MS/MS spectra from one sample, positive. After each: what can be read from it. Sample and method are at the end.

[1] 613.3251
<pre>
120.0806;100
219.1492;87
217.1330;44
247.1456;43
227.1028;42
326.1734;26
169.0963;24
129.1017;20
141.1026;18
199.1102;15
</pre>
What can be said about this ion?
Low-mass fragments fit 141.1026 C7H13N2O+, 120.0806 C8H10N+. Commonly read as 120.0806 (phenylalanine immonium), though other structures fit. It comes off at 257 s.

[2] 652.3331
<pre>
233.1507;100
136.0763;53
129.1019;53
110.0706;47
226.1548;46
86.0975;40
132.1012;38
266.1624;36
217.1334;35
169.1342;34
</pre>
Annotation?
Low-mass fragments fit 169.1342 C9H17N2O+, 136.0763 C8H10NO+, 110.0706 C5H8N3+. Commonly read as 136.0763 (tyrosine immonium), 110.0706 (histidine immonium), though other structures fit. It comes off at 259 s.

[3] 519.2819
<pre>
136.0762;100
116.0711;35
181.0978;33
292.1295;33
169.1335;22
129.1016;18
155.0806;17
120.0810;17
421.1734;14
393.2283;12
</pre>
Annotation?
Low-mass fragments fit 136.0762 C8H10NO+, 120.0810 C8H10N+, 116.0711 C5H10NO2+. Commonly read as 136.0762 (tyrosine immonium), 120.0810 (phenylalanine immonium), though other structures fit. It comes off at 259 s.

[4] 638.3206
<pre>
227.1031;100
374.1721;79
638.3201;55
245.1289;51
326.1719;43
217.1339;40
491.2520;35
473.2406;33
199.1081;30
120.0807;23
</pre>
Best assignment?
Best ion formula, uncertain: C33H44N5O8+. This scan alone may not settle the call. It comes off at 260 s.
Possible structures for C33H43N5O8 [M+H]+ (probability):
- CC(C)C(NC(=O)C(CCC(=O)O)NC(=O)C1CCCN1C(=O)C(N)Cc1ccccc1)C(=O)NC(Cc1ccccc1)C(=O)O (in silico): 0.14
- something else: 0.86

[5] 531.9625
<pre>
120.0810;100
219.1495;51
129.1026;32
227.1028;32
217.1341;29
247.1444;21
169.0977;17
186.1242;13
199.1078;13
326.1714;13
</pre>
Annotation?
Low-mass fragments fit 120.0810 C8H10N+. Commonly read as 120.0810 (phenylalanine immonium), though other structures fit. It comes off at 261 s.

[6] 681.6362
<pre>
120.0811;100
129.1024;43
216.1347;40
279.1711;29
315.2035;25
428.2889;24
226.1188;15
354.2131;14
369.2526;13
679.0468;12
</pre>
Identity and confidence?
Low-mass fragments fit 120.0811 C8H10N+. Commonly read as 120.0811 (phenylalanine immonium), though other structures fit. It comes off at 261 s.

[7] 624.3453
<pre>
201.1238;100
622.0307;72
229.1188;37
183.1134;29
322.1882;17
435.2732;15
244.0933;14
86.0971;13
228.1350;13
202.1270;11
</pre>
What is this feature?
Low-mass fragments fit 86.0971 C5H12N+. It comes off at 262 s.

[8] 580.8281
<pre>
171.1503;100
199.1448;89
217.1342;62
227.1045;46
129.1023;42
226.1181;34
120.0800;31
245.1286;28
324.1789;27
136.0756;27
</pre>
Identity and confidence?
Low-mass fragments fit 171.1503 C9H19N2O+, 120.0800 C8H10N+. Commonly read as 120.0800 (phenylalanine immonium), though other structures fit. It comes off at 262 s.

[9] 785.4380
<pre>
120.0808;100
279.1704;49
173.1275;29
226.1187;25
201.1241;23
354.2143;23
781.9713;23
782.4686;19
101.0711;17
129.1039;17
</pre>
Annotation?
Low-mass fragments fit 120.0808 C8H10N+, 101.0711 C4H9N2O+. Commonly read as 120.0808 (phenylalanine immonium), though other structures fit. It comes off at 265 s.

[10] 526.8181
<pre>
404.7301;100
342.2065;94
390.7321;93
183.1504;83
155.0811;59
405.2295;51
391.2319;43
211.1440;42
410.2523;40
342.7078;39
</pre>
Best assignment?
No confident match or formula. It comes off at 265 s.

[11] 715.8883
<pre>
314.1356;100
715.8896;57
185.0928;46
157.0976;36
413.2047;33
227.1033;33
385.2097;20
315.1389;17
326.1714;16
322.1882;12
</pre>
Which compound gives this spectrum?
No confident match or formula. It comes off at 267 s.

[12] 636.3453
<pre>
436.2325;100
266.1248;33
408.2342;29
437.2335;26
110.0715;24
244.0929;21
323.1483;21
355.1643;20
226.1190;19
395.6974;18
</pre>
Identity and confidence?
No confident match or formula. It comes off at 267 s.

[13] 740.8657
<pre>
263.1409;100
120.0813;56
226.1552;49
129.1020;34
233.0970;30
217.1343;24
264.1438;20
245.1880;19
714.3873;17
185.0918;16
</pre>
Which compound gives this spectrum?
Low-mass fragments fit 120.0813 C8H10N+. Commonly read as 120.0813 (phenylalanine immonium), though other structures fit. It comes off at 269 s.

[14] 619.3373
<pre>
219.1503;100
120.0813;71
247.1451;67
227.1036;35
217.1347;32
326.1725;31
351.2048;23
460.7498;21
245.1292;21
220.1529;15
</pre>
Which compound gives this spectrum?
Low-mass fragments fit 120.0813 C8H10N+. Commonly read as 120.0813 (phenylalanine immonium), though other structures fit. It comes off at 269 s.

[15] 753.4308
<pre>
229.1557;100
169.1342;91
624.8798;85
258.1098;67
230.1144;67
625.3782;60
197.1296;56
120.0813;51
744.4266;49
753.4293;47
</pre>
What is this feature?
Low-mass fragments fit 169.1342 C9H17N2O+, 120.0813 C8H10N+. Commonly read as 120.0813 (phenylalanine immonium), though other structures fit. It comes off at 270 s.

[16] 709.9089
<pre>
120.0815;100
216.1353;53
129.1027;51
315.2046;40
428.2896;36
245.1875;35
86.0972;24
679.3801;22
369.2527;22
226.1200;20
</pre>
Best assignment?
Low-mass fragments fit 120.0815 C8H10N+, 86.0972 C5H12N+. Commonly read as 120.0815 (phenylalanine immonium), 86.0972 (leucine or isoleucine immonium), though other structures fit. It comes off at 273 s.

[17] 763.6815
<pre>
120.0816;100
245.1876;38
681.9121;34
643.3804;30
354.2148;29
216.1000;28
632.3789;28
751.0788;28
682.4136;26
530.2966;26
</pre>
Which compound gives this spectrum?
Low-mass fragments fit 120.0816 C8H10N+. Commonly read as 120.0816 (phenylalanine immonium), though other structures fit. It comes off at 273 s.

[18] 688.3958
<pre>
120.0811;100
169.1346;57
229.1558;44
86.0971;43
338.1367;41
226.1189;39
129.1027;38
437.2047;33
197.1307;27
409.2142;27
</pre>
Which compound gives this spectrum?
Low-mass fragments fit 169.1346 C9H17N2O+, 120.0811 C8H10N+, 86.0971 C5H12N+. Commonly read as 120.0811 (phenylalanine immonium), 86.0971 (leucine or isoleucine immonium), though other structures fit. It comes off at 273 s.

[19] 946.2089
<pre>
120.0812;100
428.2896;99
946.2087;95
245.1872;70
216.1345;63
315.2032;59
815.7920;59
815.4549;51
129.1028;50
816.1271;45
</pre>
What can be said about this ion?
Low-mass fragments fit 120.0812 C8H10N+. Commonly read as 120.0812 (phenylalanine immonium), though other structures fit. It comes off at 274 s.

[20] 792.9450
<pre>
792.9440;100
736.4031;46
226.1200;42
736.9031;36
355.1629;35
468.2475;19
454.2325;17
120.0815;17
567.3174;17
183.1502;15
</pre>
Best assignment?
Low-mass fragments fit 120.0815 C8H10N+. Commonly read as 120.0815 (phenylalanine immonium), though other structures fit. It comes off at 275 s.

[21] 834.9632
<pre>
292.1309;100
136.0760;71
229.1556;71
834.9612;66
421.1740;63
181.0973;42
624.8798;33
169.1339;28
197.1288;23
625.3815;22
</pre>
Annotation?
Low-mass fragments fit 169.1339 C9H17N2O+, 136.0760 C8H10NO+. Commonly read as 136.0760 (tyrosine immonium), though other structures fit. It comes off at 275 s.

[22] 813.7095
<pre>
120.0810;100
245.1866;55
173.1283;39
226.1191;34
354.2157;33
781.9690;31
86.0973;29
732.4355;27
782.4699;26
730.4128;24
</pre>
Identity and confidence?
Low-mass fragments fit 120.0810 C8H10N+, 86.0973 C5H12N+. Commonly read as 120.0810 (phenylalanine immonium), 86.0973 (leucine or isoleucine immonium), though other structures fit. It comes off at 276 s.

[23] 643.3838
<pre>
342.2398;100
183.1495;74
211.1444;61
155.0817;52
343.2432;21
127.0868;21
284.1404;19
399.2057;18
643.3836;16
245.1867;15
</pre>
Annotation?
[M+H]+ of C33H50N6O7; a weak lead is CCC(C)C(NC(=O)C1CCCN1C(=O)C(Cc1ccccc1)NC(=O)C1CCCN1C(=O)CN)C(=O)NC(CC(C)C)C(=O)O or something close to it. Class: Polypeptides. It comes off at 276 s.
Possible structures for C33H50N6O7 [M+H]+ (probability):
- CCC(C)C(NC(=O)C(NC(=O)C1CCCN1C(=O)C(Cc1ccccc1)NC(=O)C1CCCN1C(=O)CN)C(C)CC)C(=O)O: 0.09
- CCC(C)C(NC(=O)C1CCCN1C(=O)C(Cc1ccccc1)NC(=O)C1CCCN1C(=O)CN)C(=O)NC(CC(C)C)C(=O)O: 0.03
- something else: 0.88

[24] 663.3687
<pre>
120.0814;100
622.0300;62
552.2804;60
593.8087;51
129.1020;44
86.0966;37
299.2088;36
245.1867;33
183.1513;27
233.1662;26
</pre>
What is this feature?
Low-mass fragments fit 120.0814 C8H10N+, 86.0966 C5H12N+. Commonly read as 120.0814 (phenylalanine immonium), 86.0966 (leucine or isoleucine immonium), though other structures fit. It comes off at 277 s.

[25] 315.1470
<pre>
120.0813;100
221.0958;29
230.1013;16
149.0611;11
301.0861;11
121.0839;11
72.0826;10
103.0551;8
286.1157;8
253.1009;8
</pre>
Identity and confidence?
Low-mass fragments fit 120.0813 C8H10N+, 103.0551 C8H7+. Commonly read as 120.0813 (phenylalanine immonium), though other structures fit. It comes off at 278 s.

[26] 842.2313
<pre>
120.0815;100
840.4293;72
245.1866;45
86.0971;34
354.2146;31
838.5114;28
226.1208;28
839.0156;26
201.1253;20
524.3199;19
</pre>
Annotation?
Low-mass fragments fit 120.0815 C8H10N+, 86.0971 C5H12N+. Commonly read as 120.0815 (phenylalanine immonium), 86.0971 (leucine or isoleucine immonium), though other structures fit. It comes off at 280 s.

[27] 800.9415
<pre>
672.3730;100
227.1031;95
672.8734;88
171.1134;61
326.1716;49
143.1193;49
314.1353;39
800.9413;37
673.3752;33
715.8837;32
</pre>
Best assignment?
Not annotated. It comes off at 280 s.

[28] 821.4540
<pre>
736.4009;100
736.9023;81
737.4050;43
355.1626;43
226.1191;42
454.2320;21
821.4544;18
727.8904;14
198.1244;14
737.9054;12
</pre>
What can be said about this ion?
No confident match or formula. It comes off at 281 s.

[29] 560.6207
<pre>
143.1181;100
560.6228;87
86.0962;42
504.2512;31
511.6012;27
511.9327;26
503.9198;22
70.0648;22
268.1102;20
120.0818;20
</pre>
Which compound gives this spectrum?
Low-mass fragments fit 120.0818 C8H10N+, 86.0962 C5H12N+, 70.0648 C4H8N+. Commonly read as 120.0818 (phenylalanine immonium), 86.0962 (leucine or isoleucine immonium), 70.0648 (proline immonium), though other structures fit. It comes off at 281 s.

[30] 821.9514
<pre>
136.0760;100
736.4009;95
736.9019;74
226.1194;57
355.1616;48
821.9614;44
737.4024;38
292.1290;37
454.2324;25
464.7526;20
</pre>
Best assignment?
Low-mass fragments fit 136.0760 C8H10NO+. Commonly read as 136.0760 (tyrosine immonium), though other structures fit. It comes off at 283 s.

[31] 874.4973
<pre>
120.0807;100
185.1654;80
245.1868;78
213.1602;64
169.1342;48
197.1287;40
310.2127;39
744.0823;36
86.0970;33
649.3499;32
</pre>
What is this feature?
Low-mass fragments fit 169.1342 C9H17N2O+, 120.0807 C8H10N+, 86.0970 C5H12N+. Commonly read as 120.0807 (phenylalanine immonium), 86.0970 (leucine or isoleucine immonium), though other structures fit. It comes off at 283 s.

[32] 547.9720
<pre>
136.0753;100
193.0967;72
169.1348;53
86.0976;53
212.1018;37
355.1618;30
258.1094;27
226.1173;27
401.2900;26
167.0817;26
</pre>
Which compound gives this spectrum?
Unknown. It comes off at 283 s.

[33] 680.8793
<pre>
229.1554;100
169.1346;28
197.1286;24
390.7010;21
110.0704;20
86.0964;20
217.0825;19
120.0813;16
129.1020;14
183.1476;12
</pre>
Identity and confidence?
Low-mass fragments fit 169.1346 C9H17N2O+, 120.0813 C8H10N+, 86.0964 C5H12N+. Commonly read as 120.0813 (phenylalanine immonium), 86.0964 (leucine or isoleucine immonium), though other structures fit. It comes off at 283 s.

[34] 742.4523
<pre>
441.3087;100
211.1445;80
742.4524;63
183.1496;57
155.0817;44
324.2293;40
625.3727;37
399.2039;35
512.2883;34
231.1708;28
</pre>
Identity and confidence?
[M+H]+ of C38H59N7O8; a weak lead is CCC(C)C(NC(=O)C(NC(=O)C1CCCN1C(=O)C(Cc1ccccc1)NC(=O)C1CCCN1C(=O)CN)C(C)CC)C(=O)NC(C(=O)O)C(C)C or something close to it. It comes off at 284 s.
Possible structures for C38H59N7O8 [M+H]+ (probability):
- CCC(C)C(NC(=O)C(NC(=O)C1CCCN1C(=O)C(Cc1ccccc1)NC(=O)C1CCCN1C(=O)CN)C(C)CC)C(=O)NC(C(=O)O)C(C)C: 0.42
- CCC(C)C(NC(=O)C1CCCN1C(=O)C(Cc1ccccc1)NC(=O)C1CCCN1C(=O)CN)C(=O)NC(CC(C)C)C(=O)NC(C(=O)O)C(C)C: 0.12
- something else: 0.46

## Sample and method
Source given for the study: food fermentation metagenome
Instrument: maXis
Preparation in this study: Standard ethanol extraction; C18 reversed-phase UHPLC on a Bruker maXis Impact, positive polarity LC-MS/MS.
Extract: ethanol
Food category: Cheese_blend_of_milks_soft_bloomy
Method: C18 RP-UHPLC, positive, maXis Impact
Material: bloomy cheese
Dataset: GFOP - Food - Plate7 cheese
